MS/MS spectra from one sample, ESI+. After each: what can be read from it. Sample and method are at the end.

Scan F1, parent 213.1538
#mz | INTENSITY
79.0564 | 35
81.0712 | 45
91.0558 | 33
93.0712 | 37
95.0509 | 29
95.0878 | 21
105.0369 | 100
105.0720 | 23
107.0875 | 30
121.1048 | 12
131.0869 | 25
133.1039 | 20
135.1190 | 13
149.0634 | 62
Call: Unknown. tR 281 s.

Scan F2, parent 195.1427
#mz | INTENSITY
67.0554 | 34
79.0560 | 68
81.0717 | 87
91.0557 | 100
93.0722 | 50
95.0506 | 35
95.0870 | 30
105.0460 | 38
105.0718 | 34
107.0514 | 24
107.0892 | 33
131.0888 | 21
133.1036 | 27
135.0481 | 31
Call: No annotation. tR 281 s.

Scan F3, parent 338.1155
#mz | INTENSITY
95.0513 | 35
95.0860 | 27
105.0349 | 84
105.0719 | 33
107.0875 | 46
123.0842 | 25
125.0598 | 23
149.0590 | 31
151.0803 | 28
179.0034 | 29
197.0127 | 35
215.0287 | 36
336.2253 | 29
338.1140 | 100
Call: By mass alone: 107.0875 C8H11+. tR 286 s.

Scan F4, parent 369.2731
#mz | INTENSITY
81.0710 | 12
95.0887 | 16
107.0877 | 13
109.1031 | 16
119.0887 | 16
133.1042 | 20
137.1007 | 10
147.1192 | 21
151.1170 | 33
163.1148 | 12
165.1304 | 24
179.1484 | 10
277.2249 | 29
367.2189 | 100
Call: By mass alone: 109.1031 C8H13+, 81.0710 C6H9+. tR 270 s.

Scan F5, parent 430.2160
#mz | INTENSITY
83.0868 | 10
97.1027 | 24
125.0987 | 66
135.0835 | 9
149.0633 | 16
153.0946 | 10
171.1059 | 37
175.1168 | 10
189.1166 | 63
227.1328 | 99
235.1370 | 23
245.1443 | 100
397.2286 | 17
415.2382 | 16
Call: By mass alone: 97.1027 C7H13+, 83.0868 C6H11+. tR 288 s.

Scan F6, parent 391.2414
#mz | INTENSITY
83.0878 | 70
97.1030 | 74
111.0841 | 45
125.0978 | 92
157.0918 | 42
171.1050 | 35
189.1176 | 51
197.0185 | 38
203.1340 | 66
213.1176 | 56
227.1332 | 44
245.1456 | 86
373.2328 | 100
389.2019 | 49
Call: Ion formula probably C21H36NaO5+. Another ion of the same compound would help confirm this. Some main peaks are unassigned, so the spectrum may be mixed. tR 267 s.

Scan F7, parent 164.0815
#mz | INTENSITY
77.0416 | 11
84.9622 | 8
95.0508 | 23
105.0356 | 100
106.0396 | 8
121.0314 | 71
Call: Ion formula probably C8H10N3O+. Some main peaks are unassigned, so the spectrum may be mixed. tR 308 s.

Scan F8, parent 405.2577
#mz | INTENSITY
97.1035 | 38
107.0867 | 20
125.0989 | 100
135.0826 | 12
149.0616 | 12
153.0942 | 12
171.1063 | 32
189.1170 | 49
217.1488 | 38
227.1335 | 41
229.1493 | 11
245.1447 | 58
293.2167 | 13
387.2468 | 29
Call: Neutral losses: H2O to 387.2468. By mass alone: 107.0867 C8H11+. tR 283 s.

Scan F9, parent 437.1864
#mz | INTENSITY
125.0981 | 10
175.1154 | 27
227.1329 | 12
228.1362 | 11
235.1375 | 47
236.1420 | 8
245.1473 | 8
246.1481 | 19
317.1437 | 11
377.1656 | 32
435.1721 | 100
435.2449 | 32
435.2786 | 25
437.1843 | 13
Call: Neutral losses: C2H4O2 to 377.1656. By mass alone: 125.0981 C8H13O+. tR 288 s.

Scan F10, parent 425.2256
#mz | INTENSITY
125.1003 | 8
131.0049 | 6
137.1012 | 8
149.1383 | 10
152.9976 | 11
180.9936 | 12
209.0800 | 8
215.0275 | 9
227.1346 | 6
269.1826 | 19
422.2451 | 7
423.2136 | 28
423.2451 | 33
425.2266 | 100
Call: By mass alone: 149.1383 C5H17N4O+. tR 265 s.

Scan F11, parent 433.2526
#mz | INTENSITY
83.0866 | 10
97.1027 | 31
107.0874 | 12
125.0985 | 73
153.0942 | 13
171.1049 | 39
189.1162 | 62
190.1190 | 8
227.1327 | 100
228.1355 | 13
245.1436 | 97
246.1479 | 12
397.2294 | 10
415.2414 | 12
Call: Neutral losses: H2O to 415.2414, 2 H2O to 397.2294. By mass alone: 107.0874 C8H11+, 97.1027 C7H13+, 83.0866 C6H11+. tR 289 s.

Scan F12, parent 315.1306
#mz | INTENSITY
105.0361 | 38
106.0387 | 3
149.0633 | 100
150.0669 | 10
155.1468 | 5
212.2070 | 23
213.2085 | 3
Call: Ion formula probably C17H19N2O4+. A better scan would help confirm this. Some main peaks are unassigned, so the spectrum may be mixed. tR 271 s.

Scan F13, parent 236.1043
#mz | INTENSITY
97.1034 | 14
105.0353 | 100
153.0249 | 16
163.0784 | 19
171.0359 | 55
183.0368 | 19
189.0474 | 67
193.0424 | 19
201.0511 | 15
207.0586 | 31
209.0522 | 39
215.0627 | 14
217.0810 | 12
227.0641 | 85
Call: Unknown. tR 293 s.

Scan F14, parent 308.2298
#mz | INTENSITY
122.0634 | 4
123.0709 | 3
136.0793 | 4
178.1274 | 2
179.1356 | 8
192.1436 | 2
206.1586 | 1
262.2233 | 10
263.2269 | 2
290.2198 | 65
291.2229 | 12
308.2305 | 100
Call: Neutral losses: H2O to 290.2198, CH2O2 to 262.2233. tR 253 s.

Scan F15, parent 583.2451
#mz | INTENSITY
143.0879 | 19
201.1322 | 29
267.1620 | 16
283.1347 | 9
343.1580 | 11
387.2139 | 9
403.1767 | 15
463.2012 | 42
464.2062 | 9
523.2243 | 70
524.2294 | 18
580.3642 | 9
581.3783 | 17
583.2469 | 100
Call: Ion formula probably C28H39O13+. A better scan would help confirm this. (p = 0.65). tR 303 s.
Peak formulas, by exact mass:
- m/z 267.1620 C15H23O4+
- m/z 283.1347 C18H19O3+
- m/z 387.2139 C23H31O5+ loss of C5H8O8
- m/z 403.1767 C22H27O7+ loss of C6H12O6
- m/z 463.2012 C24H31O9+ loss of C4H8O4
- m/z 523.2243 C26H35O11+ loss of C2H4O2

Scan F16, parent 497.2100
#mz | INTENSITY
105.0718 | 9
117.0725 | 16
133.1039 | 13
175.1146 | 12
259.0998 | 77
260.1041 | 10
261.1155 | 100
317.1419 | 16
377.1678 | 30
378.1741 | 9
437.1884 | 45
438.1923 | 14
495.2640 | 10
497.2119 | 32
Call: Neutral losses: C2H4O2 to 437.1884. Candidate ion formulas, none certain: C27H33N2O5S+ (85% of fragment height). tR 288 s.

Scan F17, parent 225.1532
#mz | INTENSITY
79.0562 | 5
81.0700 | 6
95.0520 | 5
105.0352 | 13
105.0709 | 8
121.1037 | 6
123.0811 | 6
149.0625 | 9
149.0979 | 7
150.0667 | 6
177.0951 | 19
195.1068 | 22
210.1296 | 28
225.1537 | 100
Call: By mass alone: 79.0562 C6H7+. tR 302 s.

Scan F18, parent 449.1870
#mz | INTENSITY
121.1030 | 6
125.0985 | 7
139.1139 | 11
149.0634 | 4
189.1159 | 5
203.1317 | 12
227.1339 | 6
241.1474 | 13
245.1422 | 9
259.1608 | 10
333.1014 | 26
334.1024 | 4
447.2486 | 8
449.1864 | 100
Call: By mass alone: 121.1030 C9H13+. tR 304 s.

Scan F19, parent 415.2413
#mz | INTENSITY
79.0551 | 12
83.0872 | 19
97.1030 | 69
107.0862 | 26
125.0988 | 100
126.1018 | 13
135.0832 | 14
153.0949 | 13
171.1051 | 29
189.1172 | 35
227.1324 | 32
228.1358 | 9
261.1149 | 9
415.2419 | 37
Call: By mass alone: 97.1030 C7H13+, 83.0872 C6H11+, 79.0551 C6H7+. tR 289 s.

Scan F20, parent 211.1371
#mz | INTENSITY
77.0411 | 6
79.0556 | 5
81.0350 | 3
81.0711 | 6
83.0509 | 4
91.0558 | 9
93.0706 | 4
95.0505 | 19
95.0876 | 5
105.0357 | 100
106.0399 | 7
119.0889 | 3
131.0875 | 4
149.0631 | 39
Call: No confident match or formula. tR 301 s.

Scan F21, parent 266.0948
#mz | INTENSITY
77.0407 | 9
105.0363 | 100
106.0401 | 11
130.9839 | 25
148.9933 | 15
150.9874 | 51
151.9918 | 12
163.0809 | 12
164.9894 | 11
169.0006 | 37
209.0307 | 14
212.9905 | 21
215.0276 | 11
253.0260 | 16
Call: Not annotated. tR 274 s.

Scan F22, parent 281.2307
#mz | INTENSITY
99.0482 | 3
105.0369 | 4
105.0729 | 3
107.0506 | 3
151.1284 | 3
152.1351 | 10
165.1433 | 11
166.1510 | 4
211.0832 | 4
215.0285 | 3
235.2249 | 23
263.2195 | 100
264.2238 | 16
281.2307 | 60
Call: Neutral losses: H2O to 263.2195, CH2O2 to 235.2249. tR 249 s.

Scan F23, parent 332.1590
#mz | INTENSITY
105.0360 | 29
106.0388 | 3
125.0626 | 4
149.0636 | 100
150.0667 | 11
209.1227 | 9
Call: Ion formula probably C16H27ClNO4+. A better scan would help confirm this. Some main peaks are unassigned, so the spectrum may be mixed. tR 259 s.

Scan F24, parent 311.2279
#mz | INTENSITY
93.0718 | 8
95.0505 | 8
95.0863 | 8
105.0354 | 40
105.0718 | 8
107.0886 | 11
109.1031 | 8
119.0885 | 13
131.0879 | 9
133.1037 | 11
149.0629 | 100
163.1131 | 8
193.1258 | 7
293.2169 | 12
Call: Neutral losses: H2O to 293.2169. By mass alone: 109.1031 C8H13+, 95.0863 C7H11+, 93.0718 C7H9+. tR 296 s.

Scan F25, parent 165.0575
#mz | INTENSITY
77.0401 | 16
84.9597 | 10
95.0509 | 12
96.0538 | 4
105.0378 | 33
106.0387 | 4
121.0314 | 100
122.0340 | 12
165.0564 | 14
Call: Candidate ion formulas, none certain: C6H13O3S+ (69% of fragment height). Top candidate: [M+H]+ of C6H12O3S. Under C6H13O3S+: peaks explained: 121.0314 C4H9O2S+, 105.0378 C4H9OS+, 95.0509 C6H7O+, 77.0401 C6H5+. tR 309 s.

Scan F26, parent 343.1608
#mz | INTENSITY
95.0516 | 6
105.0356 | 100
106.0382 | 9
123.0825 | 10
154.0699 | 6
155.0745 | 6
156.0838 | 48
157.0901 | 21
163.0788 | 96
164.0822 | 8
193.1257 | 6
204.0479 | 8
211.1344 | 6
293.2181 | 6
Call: Ion formula probably C20H24ClN2O+. A better scan would help confirm this. Some main peaks are unassigned, so the spectrum may be mixed. tR 296 s.

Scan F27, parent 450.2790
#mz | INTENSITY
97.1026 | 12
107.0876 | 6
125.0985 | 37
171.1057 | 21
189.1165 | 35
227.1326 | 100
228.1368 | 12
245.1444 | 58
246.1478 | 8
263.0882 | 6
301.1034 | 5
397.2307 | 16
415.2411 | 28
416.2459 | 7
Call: Neutral losses: H2O + NH3 to 415.2411. By mass alone: 107.0876 C8H11+, 97.1026 C7H13+. tR 293 s.

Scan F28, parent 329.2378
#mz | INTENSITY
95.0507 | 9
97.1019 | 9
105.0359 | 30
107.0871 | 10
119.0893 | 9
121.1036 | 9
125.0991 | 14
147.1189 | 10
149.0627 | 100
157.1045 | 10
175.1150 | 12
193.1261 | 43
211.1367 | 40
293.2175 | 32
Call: Neutral losses: 2 H2O to 293.2175. By mass alone: 107.0871 C8H11+, 97.1019 C7H13+. tR 300 s.

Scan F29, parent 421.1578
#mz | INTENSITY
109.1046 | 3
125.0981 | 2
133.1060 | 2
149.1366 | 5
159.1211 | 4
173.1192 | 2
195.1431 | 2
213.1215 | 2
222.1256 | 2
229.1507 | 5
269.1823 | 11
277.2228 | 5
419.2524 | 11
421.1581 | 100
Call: Ion formula probably C23H26NaO6+. Another ion of the same compound would help confirm this. tR 270 s.

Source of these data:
Species: Homo sapiens
MS platform: maXis
Preparation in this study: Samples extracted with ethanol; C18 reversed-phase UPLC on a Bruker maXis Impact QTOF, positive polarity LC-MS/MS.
Study design: Untargeted metabolomics of late preterm infants sampled at three body sites: skin, oral cavity and stool. The design compares the metabolite profiles of the body sites, with solvent and swab blanks and standard mixes as controls.
Sample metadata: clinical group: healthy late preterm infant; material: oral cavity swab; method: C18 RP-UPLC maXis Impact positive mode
